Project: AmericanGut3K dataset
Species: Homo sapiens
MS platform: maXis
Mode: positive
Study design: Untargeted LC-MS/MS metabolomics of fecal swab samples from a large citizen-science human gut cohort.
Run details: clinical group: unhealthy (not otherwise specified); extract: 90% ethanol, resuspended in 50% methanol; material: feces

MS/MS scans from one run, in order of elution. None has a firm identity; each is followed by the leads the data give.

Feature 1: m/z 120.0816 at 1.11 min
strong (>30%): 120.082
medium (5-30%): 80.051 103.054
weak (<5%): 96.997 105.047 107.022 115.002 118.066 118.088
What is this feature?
Ion formula probably C8H10N+. This scan alone may not settle the call.

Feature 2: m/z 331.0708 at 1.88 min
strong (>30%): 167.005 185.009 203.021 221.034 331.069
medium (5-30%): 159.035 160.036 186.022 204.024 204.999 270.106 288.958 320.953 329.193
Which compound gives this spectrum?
Likely metal adduct ion.

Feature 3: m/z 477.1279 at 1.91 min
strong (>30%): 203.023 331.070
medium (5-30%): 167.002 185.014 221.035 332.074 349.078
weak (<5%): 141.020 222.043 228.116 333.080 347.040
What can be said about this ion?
Likely metal adduct ion.

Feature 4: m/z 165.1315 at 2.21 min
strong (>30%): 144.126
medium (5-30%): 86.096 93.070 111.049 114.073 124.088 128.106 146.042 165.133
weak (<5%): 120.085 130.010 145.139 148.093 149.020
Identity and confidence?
Unknown.

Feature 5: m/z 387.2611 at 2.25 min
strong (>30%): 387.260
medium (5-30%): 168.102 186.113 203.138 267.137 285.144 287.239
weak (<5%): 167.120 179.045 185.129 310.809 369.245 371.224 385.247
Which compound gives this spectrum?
Ion formula probably C18H35N4O5+.

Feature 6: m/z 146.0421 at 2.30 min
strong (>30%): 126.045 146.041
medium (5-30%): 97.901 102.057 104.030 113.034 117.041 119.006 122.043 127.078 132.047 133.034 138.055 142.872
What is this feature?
Precursor loses C2H2O to 104.030.

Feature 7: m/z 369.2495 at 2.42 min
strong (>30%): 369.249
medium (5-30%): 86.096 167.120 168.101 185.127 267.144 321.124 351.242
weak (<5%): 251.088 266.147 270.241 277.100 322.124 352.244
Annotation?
Ion formula probably C18H33N4O4+.

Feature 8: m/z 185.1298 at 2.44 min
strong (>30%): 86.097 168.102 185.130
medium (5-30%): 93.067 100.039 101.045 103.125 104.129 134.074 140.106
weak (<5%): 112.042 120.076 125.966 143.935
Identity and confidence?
Precursor loses NH3 to 168.102. Low-mass fragments fit 100.039 C4H6NO2+, 86.097 C5H12N+. Possible markers: 86.097 (leucine or isoleucine immonium).

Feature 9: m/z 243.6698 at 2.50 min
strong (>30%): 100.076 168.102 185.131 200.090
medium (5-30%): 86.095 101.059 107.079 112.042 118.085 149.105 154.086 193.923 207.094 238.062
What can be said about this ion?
Not annotated.

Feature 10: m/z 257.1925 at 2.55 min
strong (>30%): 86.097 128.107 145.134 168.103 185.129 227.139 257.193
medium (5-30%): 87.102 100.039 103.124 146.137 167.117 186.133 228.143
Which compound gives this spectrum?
Not annotated.

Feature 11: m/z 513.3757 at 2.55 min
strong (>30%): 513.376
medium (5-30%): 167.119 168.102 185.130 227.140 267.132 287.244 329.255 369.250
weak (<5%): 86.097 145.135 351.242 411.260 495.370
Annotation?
Composition C25H49N6O5+; not identified further. Class: Carboxylic acids and derivatives.
Peak formulas, by exact mass: 86.097 C5H12N+; 168.102 C9H14NO2+; 227.140 C14H17N3+•; 267.132 C13H19N2O4+; 287.244 C14H31N4O2+; 329.255 C16H33N4O3+ (loss of C9H16N2O2); 351.242 C23H31N2O+ (loss of C2H18N4O4); 411.260 C20H35N4O5+ (loss of C5H14N2); 513.376 C25H49N6O5+ (precursor)

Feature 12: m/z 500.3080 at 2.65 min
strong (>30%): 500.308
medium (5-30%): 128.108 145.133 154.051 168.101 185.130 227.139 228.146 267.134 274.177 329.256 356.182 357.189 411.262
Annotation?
Low-mass fragments fit 128.108 C7H14NO+.

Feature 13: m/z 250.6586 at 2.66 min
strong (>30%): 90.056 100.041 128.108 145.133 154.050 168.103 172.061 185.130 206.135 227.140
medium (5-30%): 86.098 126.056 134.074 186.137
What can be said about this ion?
Unassigned.

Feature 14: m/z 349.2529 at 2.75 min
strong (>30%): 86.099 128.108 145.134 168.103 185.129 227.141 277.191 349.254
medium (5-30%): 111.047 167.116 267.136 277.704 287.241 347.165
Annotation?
Low-mass fragments fit 128.108 C7H14NO+.

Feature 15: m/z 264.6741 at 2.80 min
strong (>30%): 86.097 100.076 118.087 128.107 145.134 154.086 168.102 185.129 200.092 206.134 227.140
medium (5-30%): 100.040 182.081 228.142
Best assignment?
No annotation.

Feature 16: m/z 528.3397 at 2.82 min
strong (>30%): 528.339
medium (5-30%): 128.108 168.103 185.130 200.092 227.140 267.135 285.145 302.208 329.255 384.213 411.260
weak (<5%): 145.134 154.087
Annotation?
Low-mass fragments fit 168.103 C9H14NO2+, 154.087 C8H12NO2+, 145.134 C7H17N2O+.

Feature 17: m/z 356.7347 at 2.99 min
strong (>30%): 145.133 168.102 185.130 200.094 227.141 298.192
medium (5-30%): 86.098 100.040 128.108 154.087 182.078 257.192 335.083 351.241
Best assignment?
Low-mass fragments fit 154.087 C8H12NO2+, 100.040 C4H6NO2+.

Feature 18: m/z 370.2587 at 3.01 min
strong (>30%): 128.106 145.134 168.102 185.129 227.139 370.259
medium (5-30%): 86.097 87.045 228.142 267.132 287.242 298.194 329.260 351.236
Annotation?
Ion formula probably C20H36NO5+. The call may need more than this one scan. Some main peaks are unassigned, so the spectrum may be mixed.

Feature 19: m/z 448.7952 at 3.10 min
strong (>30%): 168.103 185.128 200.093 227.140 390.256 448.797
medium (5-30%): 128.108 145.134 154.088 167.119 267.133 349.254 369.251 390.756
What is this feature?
Low-mass fragments fit 167.119 C9H15N2O+, 145.134 C7H17N2O+.

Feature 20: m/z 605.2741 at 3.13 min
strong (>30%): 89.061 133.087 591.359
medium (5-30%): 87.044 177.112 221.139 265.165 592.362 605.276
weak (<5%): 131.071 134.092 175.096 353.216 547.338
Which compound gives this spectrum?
Low-mass fragments fit 87.044 C4H7O2+.

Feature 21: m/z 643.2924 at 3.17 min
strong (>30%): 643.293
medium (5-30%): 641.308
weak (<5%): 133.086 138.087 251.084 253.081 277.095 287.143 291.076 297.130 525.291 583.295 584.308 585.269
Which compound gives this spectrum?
Unknown.

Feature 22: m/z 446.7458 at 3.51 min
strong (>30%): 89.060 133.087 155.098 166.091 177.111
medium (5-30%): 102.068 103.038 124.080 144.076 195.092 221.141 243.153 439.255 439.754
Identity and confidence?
Low-mass fragments fit 144.076 C5H10N3O2+, 103.038 C4H7O3+, 89.060 C4H9O2+. Possible markers: 89.060 (polyethylene glycol unit).

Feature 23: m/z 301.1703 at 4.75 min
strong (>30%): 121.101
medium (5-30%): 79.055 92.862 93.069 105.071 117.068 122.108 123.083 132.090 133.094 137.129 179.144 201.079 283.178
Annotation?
Low-mass fragments fit 121.101 C9H13+, 79.055 C6H7+.

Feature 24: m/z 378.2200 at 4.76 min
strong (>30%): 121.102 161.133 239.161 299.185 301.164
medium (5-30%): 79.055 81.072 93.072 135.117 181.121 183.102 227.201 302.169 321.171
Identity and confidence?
Low-mass fragments fit 161.133 C12H17+, 135.117 C10H15+, 121.102 C9H13+, 79.055 C6H7+.

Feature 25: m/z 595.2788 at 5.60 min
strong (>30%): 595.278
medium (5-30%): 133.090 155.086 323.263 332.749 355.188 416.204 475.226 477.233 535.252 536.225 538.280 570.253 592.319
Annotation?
Unassigned.

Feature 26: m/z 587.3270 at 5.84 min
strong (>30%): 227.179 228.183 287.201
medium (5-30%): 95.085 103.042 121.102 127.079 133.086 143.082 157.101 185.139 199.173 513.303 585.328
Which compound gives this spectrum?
Low-mass fragments fit 157.101 C12H13+, 121.102 C9H13+, 95.085 C7H11+.

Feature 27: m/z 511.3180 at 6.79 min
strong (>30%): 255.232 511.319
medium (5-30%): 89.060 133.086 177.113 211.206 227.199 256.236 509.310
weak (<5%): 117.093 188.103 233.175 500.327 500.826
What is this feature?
Low-mass fragments fit 89.060 C4H9O2+.

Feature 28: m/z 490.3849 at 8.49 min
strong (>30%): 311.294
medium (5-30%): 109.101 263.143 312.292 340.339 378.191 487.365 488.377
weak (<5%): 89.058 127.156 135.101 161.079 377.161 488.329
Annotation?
Ion formula probably C27H53O7+. The selected precursor is its M+1 isotope peak.
